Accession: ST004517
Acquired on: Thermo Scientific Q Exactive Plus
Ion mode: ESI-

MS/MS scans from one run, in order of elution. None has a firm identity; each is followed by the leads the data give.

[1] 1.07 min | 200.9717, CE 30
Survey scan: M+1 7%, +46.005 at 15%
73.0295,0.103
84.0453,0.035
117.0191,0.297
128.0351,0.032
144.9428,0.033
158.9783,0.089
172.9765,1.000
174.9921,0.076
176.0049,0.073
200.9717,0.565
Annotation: Precursor loses CO to 172.9765. No confident formula. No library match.

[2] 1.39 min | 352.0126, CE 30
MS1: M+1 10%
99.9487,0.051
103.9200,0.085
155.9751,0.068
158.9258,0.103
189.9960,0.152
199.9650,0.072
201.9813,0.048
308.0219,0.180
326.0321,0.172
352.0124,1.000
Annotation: Tentative composition C11H8F2NO10-.
Fragment ions: 352.0124 C11H8F2NO10- precursor | 308.0219 C10H8F2NO8- | 201.9813 C3H2F2NO7- | 199.9650 C3F2NO7- | 189.9960 C6H2F2NO4- | 155.9751 C2F2NO5-

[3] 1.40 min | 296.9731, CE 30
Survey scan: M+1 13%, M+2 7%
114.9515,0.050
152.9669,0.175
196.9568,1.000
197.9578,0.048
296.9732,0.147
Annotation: Likely inorganic or metal-containing ion.

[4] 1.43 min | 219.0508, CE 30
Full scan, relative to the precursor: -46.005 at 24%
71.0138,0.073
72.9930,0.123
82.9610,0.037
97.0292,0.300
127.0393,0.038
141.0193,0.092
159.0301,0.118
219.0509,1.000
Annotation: Tentative composition C8H11O7-.
Fragment ions: 219.0509 C8H11O7- precursor | 159.0301 C6H7O5- | 141.0193 C6H5O4- | 127.0393 C6H7O3- | 97.0292 C5H5O2- | 72.9930 C2HO3- | 71.0138 C3H3O2-

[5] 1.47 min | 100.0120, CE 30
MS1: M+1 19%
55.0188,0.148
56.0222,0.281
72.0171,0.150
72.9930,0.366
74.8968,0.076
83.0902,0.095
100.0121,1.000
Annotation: Tentative composition C4H3O3-. The selected precursor is its M+1 isotope peak.

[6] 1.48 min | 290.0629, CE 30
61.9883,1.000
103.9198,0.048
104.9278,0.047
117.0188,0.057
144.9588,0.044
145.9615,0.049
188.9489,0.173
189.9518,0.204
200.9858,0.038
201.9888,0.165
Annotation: Tentative formulas, best first: C9H12N3O8- (score 0.22, explains 33%). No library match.

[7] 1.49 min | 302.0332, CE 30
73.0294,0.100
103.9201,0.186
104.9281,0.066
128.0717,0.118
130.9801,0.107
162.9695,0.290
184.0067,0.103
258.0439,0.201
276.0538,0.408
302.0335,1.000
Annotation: Precursor loses CO2 to 258.0439. No confident formula. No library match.

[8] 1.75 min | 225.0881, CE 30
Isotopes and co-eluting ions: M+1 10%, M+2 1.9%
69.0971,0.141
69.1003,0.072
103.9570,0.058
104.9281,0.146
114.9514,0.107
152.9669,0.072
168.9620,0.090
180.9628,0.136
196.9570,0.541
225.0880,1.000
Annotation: Composition C10H13N2O4-; not identified further. This scan alone may not settle the call.

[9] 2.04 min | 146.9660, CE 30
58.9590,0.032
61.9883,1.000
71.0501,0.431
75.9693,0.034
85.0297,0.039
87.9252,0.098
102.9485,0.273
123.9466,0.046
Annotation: Likely inorganic or metal-containing ion. The spectrum may be mixed.

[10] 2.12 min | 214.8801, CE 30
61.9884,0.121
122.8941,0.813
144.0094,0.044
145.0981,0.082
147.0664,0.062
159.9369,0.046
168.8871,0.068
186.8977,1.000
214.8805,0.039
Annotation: Likely inorganic or metal-containing ion. The spectrum may be mixed.

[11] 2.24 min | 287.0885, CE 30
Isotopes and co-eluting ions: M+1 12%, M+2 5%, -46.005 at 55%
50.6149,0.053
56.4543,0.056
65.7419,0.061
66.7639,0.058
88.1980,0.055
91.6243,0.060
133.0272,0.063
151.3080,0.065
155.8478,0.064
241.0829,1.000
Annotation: Composition C11H15N2O7-; not identified further.
Fragment ions: 241.0829 C10H13N2O5-

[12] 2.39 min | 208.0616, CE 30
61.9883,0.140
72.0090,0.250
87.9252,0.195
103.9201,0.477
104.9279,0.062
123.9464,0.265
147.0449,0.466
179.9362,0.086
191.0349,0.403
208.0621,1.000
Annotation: Composition C10H10NO4-; not identified further. The spectrum may be mixed.
Fragment ions: 208.0621 C10H10NO4- precursor | 191.0349 C10H7O4- | 147.0449 C9H7O2- | 72.0090 C2H2NO2-

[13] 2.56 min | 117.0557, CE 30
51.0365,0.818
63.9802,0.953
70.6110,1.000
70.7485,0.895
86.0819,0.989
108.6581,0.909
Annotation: Composition C5H9O3-; not identified further. Much of the strong signal is not assigned to this ion. The spectrum may be mixed.

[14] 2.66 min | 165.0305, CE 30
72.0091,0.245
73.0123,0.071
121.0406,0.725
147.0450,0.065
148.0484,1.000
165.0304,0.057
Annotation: Likely formula C7H6N2O3 ([M-H]-, ion C7H5N2O3-). The spectrum may be mixed.

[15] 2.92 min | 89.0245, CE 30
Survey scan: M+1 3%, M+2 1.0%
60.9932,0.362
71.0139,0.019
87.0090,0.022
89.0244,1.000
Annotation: [M-H]- of C3H6O3; probably Dihydroxyacetone, O=C(CO)CO or a near isomer.
Fragment ions: 89.0244 C3H5O3- precursor | 71.0139 C3H3O2- | 60.9932 CHO3-
Candidates for C3H6O3 [M-H]-, with the chance of each: 0.35 Dihydroxyacetone, O=C(CO)CO | 0.15 Lactic acid, CC(O)C(=O)O | 0.07 3-hydroxypropionic acid, O=C(O)CCO | 0.43 none of these
